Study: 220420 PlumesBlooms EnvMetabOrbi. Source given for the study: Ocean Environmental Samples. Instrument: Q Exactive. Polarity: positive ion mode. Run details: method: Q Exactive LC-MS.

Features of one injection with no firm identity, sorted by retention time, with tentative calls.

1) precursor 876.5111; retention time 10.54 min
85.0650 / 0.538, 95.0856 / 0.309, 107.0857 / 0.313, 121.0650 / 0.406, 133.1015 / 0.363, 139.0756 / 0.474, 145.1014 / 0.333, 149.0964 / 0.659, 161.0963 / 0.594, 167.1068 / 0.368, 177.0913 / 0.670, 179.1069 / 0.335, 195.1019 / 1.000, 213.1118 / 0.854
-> Tentatively CC1=CC(C)CC2(C)CCC(O2)C23CCC(C)(CC(O2)C2OC(C)(CC2=O)C2OC4(CCCC(O4)C(C)C(=O)OC4CC(C5(O)OCCC(C)C5O)OC4C=C1)CCC2O)O3 or a related isomer (C47H70O14, [M+NH4]+).
Peak assignments: 85.0650 C5H9O+; 95.0856 C7H11+; 107.0857 C8H11+; 121.0650 C8H9O+; 133.1015 C10H13+; 139.0756 C8H11O2+; 145.1014 C11H13+; 149.0964 C10H13O+; 161.0963 C11H13O+; 167.1068 C10H15O2+; 177.0913 C11H13O2+; 179.1069 C11H15O2+; 195.1019 C11H15O3+; 213.1118 C11H17O4+

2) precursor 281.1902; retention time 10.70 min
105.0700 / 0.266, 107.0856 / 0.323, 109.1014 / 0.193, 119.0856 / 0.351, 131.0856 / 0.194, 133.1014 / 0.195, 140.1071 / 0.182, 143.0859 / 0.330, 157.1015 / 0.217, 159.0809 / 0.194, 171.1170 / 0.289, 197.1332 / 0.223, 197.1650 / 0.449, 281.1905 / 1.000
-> The ion is C20H25O+.
Peak assignments: 105.0700 C8H9+ (C12H16O lost); 107.0856 C8H11+ (C12H14O lost); 109.1014 C8H13+ (C12H12O lost); 119.0856 C9H11+ (C11H14O lost); 131.0856 C10H11+ (C10H14O lost); 133.1014 C10H13+ (C10H12O lost); 143.0859 C11H11+ (C9H14O lost); 157.1015 C12H13+ (C8H12O lost); 159.0809 C11H11O+ (C9H14 lost); 171.1170 C13H15+ (C7H10O lost); 197.1332 C15H17+ (C5H8O lost); 281.1905 C20H25O+ (precursor)

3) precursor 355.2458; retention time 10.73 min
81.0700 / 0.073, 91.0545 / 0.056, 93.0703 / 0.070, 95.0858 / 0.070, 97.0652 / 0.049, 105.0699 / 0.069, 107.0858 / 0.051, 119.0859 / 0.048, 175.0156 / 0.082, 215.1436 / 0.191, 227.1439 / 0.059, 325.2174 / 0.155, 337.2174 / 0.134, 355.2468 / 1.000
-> Ion C18H36NaO5+, likely [M+Na]+ of C18H36O5; structure open. Another ion of the same compound would help confirm this.
Peak assignments: 81.0700 C6H9+; 91.0545 C7H7+; 93.0703 C7H9+; 95.0858 C7H11+; 97.0652 C6H9O+; 105.0699 C8H9+; 107.0858 C8H11+; 119.0859 C9H11+; 355.2468 C18H36NaO5+ (precursor)

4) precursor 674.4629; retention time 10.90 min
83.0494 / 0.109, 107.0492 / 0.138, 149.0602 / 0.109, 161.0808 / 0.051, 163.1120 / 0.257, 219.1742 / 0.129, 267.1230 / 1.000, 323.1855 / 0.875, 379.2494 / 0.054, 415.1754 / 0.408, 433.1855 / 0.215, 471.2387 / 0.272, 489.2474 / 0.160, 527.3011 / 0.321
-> [M+NH4]+ of C39H60O8, probably CC(C)(C)c1cc(CCC(=O)OCC(CO)(CO)COC(=O)CCc2cc(C(C)(C)C)c(O)c(C(C)(C)C)c2)cc(C(C)(C)C)c1O. Likely class: Benzene and substituted derivatives.
Peak assignments: 83.0494 C5H7O+; 107.0492 C7H7O+ hydroxybenzyl; 149.0602 C9H9O2+; 161.0808 C7H13O4+; 163.1120 C11H15O+; 219.1742 C15H23O+ (piece *Cc1cc(C(C)(C)C)c(O)c(C(C)(C)C)c1); 267.1230 C14H19O5+; 323.1855 C18H27O5+; 379.2494 C22H35O5+; 433.1855 C23H29O8+
Candidates for C39H60O8 [M+NH4]+, with the chance of each: CC(C)(C)c1cc(CCC(=O)OCC(CO)(CO)COC(=O)CCc2cc(C(C)(C)C)c(O)c(C(C)(C)C)c2)cc(C(C)(C)C)c1O: 0.77; not listed: 0.23

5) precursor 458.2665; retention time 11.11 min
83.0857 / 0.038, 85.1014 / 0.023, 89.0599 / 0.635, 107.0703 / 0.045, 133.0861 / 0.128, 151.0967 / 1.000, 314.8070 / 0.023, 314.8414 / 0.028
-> By mass alone: 151.0967 C6H15O4+, 133.0861 C6H13O3+, 89.0599 C4H9O2+. Commonly read as 89.0599 (polyethylene glycol unit), though other structures fit. Tentative formulas, best first: C23H41NO6P+ 0.46.

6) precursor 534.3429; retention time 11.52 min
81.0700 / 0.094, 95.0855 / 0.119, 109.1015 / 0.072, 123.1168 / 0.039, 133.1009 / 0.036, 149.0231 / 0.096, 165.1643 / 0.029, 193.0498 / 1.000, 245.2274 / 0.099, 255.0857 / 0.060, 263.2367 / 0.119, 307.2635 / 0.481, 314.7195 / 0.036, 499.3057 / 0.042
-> Ion C30H48NO7+, likely [M+NH4]+ of C30H44O7; structure open.
Peak assignments: 81.0700 C6H9+; 95.0855 C7H11+; 109.1015 C8H13+; 149.0231 C8H5O3+; 193.0498 C10H9O4+; 245.2274 C18H29+; 263.2367 C18H31O+; 307.2635 C20H35O2+; 499.3057 C30H43O6+ (H2O + NH3 lost)

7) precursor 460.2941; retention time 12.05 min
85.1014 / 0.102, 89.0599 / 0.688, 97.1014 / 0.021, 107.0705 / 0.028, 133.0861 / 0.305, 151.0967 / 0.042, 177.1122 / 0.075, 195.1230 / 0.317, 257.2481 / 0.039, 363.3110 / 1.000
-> Tentatively CCCCCCCCCCCCOCCOCCOCCOCCOS(=O)(=O)O or a related isomer (C20H42O8S, [M+NH4]+).
Peak assignments: 85.1014 C6H13+; 89.0599 C4H9O2+; 133.0861 C6H13O3+; 151.0967 C6H15O4+; 177.1122 C8H17O4+; 195.1230 C8H19O5+; 363.3110 C20H43O5+ (H3NO3S lost)
Candidates for C20H42O8S [M+NH4]+, with the chance of each: CCCCCCCCCCCCOCCOCCOCCOCCOS(=O)(=O)O: 0.59; not listed: 0.41

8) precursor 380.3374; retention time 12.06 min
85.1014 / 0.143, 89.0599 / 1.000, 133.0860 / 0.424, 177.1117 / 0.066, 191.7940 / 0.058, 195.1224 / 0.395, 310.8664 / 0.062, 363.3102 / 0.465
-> Likely 3,6,9,12-Tetraoxatetracosan-1-ol, CCCCCCCCCCCCOCCOCCOCCOCCO or a close isomer (C20H42O5, [M+NH4]+).
Peak assignments: 85.1014 C6H13+; 195.1224 C8H19O5+ (C12H27N lost); 363.3102 C20H43O5+ (NH3 lost)
Candidates for C20H42O5 [M+NH4]+, with the chance of each: 3,6,9,12-Tetraoxatetracosan-1-ol, CCCCCCCCCCCCOCCOCCOCCOCCO: 0.82; 2-[2-[2-[2-(3-methylundecoxy)ethoxy]ethoxy]ethoxy]ethanol, CCCCCCCCC(C)CCOCCOCCOCCOCCO: 0.06; not listed: 0.12

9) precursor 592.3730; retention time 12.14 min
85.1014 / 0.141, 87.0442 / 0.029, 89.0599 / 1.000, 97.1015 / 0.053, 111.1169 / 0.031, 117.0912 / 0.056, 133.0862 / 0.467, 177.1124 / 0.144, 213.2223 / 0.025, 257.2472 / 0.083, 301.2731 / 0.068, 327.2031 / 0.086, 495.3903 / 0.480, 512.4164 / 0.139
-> Tentatively CCCCCCCCCCCCOCCOCCOCCOCCOCCOCCOCCOS(=O)(=O)O or a related isomer (C26H54O11S, [M+NH4]+).
Peak assignments: 85.1014 C6H13+; 89.0599 C4H9O2+; 97.1015 C7H13+; 117.0912 C6H13O2+; 133.0862 C6H13O3+; 177.1124 C8H17O4+; 257.2472 C16H33O2+; 495.3903 C26H55O8+ (H3NO3S lost)
Candidates for C26H54O11S [M+NH4]+, with the chance of each: CCCCCCCCCCCCOCCOCCOCCOCCOCCOCCOCCOS(=O)(=O)O: 0.35; not listed: 0.65
